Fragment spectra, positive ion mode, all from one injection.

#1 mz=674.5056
81.0704/30, 97.0654/46 [C6H9O+], 99.0809/55 [C6H11O+], 101.0966/48 [C6H13O+], 115.0757/167 [C6H11O2+], 117.0914/999 [C6H13O2+], 175.1330/432 [C9H19O3+], 233.1746/152 [C12H25O4+], 291.2174/32, 447.3470/27
ID: [M+NH4]+ of C33H68O12; best candidate, uncertain: PPG (11), CC(O)COC(C)COC(C)COC(C)COC(C)COC(C)COC(C)COC(C)COC(C)COC(C)COC(C)CO. RT = 9.6 min.
Chance of each structure for C33H68O12 [M+NH4]+: PPG (11), CC(O)COC(C)COC(C)COC(C)COC(C)COC(C)COC(C)COC(C)COC(C)COC(C)COC(C)CO: 0.70 | other: 0.30

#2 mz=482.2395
107.0859/90 [C8H11+], 119.0859/72 [C9H11+], 145.1016/73 [C11H13+], 192.1384/79 [C12H18NO+], 426.2556/86, 428.2543/87, 433.1776/76, 444.2665/222, 446.2654/276, 482.2416/999 [C24H36NO9+ (precursor)]
ID: Tentative composition C24H36NO9+. This scan alone may not settle the call. RT = 9.6 min

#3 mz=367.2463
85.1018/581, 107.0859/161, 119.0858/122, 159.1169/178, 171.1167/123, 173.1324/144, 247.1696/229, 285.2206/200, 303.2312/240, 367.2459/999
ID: Losses from the precursor: CH2O2 + H2O to 303.2312. Low-mass fragments fit 173.1324 C13H17+, 159.1169 C12H15+, 119.0858 C9H11+, 107.0859 C8H11+, 85.1018 C6H13+. RT = 9.6 min

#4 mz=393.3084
95.0862/196 [C7H11+], 119.0857/215 [C9H11+], 126.0529/454 [C4H9NNaO2+], 157.1013/196 [C12H13+], 171.1163/197, 255.1385/247, 268.2631/306, 290.2454/436 [C17H33NNaO+], 335.3035/610 [C19H40N2NaO+ (C2H2O2 lost)], 393.3087/999 [C21H42N2NaO3+ (precursor)]
ID: [M+Na]+ of C21H42N2O3; a weak lead is Myristamidopropyl betaine, CCCCCCCCCCCCCC(=O)NCCC[N+](C)(C)CC(=O)[O-] or something close to it. This scan alone may not settle the call. RT = 9.6 min.
Chance of each structure for C21H42N2O3 [M+Na]+: Myristamidopropyl betaine, CCCCCCCCCCCCCC(=O)NCCC[N+](C)(C)CC(=O)[O-]: 0.62 | other: 0.38

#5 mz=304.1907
105.0703/608 [C8H9+], 111.0445/222 [C6H7O2+], 121.0650/151 [C8H9O+], 167.1432/387 [C11H19O+], 183.1018/380 [C10H15O3+], 195.1380/201 [C12H19O2+], 205.1225/163 [C13H17O2+ (C5H9NO lost)], 223.1329/365 [C13H19O3+ (C5H7N lost)], 241.1434/999, 255.1592/261
ID: Ion C18H26NO3+, likely [M+NH4]+ of C18H22O3; structure open. RT = 9.7 min

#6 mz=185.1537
81.0706/96 [C6H9+], 83.0862/58 [C6H11+], 97.1017/84 [C7H13+ (C4H8O2 lost)], 107.0862/43 [C8H11+ (C3H10O2 lost)], 116.9724/42, 125.0960/58 [C8H13O+ (C3H8O lost)], 143.0853/47, 157.1011/59, 170.1094/44, 185.1538/999 [C11H21O2+ (precursor)]
ID: Ion C11H21O2+, likely [M+H]+ of C11H20O2; structure open. RT = 9.7 min

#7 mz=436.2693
89.0604/259, 95.0860/178 [C7H11+], 105.0704/559 [C8H9+], 121.0651/441 [C8H9O+], 133.0862/210, 139.0755/235 [C8H11O2+], 165.0915/239 [C10H13O2+], 315.1816/308 [C16H27O6+], 387.1805/230, 398.3059/999
ID: Ion C24H38NO6+, likely [M+NH4]+ of C24H34O6; structure open. RT = 9.7 min

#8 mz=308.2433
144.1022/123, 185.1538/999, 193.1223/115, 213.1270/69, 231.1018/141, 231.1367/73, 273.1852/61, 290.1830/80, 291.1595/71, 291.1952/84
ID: The ion is C15H34NO5+. This ion alone may not settle the call. Much of the strong signal is not assigned to this ion. RT = 9.7 min

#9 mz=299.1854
119.0858/409 [C9H11+], 133.1014/423 [C10H13+], 147.1171/532 [C11H15+], 171.1169/688 [C13H15+], 189.1275/435 [C13H17O+], 217.1219/420, 225.0912/507, 239.1062/421, 239.1434/581, 268.2637/999
ID: The ion is C16H27O5+. RT = 9.7 min

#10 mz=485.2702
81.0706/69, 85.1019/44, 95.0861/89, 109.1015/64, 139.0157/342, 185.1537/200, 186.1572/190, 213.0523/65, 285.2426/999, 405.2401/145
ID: Low-mass fragments fit 109.1015 C8H13+, 95.0861 C7H11+, 81.0706 C6H9+. RT = 9.7 min

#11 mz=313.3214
86.0971/23, 95.0861/25, 239.1432/164, 253.1595/32, 268.2636/999 [C17H34NO+ (C2H7N lost)], 281.1538/25, 313.3215/496 [C19H41N2O+ (precursor)]
ID: [M+H]+ of C19H40N2O; a weak lead is N-[3-(dimethylamino)propyl]tetradecanamide, CCCCCCCCCCCCCC(=O)NCCCN(C)C or something close to it. RT = 9.7 min.
Chance of each structure for C19H40N2O [M+H]+: N-[3-(dimethylamino)propyl]tetradecanamide, CCCCCCCCCCCCCC(=O)NCCCN(C)C: 0.62 | other: 0.38

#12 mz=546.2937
81.0705/156 [C6H9+], 85.1019/96 [C6H13+], 95.0861/239 [C7H11+], 107.0858/91 [C8H11+], 109.1015/183 [C8H13+], 119.0859/101 [C9H11+], 121.1015/84 [C9H13+], 211.2057/242 [C14H27O+], 285.2426/999 [C17H33O3+], 303.2531/154 [C17H35O4+]
ID: Tentatively the lipid SQMG 14:0 (C23H44O11S, [M+NH4]+). RT = 9.7 min

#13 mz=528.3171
91.0548/636 [C7H7+], 93.0705/719 [C7H9+], 105.0704/723 [C8H9+], 119.0859/806 [C9H11+], 131.0859/729 [C10H11+], 133.1013/911 [C10H13+], 145.1014/887 [C11H13+], 173.1327/783 [C13H17+], 215.1797/999 [C16H23+], 239.1796/635 [C18H23+]
ID: Tentative composition C27H46NO9+. RT = 9.7 min

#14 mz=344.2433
81.0706/219 [C6H9+], 133.1013/227 [C10H13+], 175.1122/239 [C12H15O+], 203.1065/248, 235.1327/260, 241.2360/221, 263.1286/232, 281.2115/631 [C17H29O3+ (CH5NO2 lost)], 308.2951/999, 309.2086/297
ID: Ion C18H34NO5+, likely [M+NH4]+ of C18H30O5; structure open. RT = 9.8 min

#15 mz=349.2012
101.0602/798 [C5H9O2+], 111.0444/999 [C6H7O2+], 112.0479/541, 129.0549/742 [C6H9O3+], 135.1171/439 [C10H15+], 136.1205/473, 153.1276/553 [C10H17O+], 154.1309/802, 155.1068/424 [C9H15O2+], 271.1695/415 [C18H23O2+ (C2H6O3 lost)]
ID: Ion C20H29O5+, likely [M+H]+ of C20H28O5; structure open. RT = 9.8 min

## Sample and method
Source given for the study: environmental samples
Acquired on: Q Exactive
Preparation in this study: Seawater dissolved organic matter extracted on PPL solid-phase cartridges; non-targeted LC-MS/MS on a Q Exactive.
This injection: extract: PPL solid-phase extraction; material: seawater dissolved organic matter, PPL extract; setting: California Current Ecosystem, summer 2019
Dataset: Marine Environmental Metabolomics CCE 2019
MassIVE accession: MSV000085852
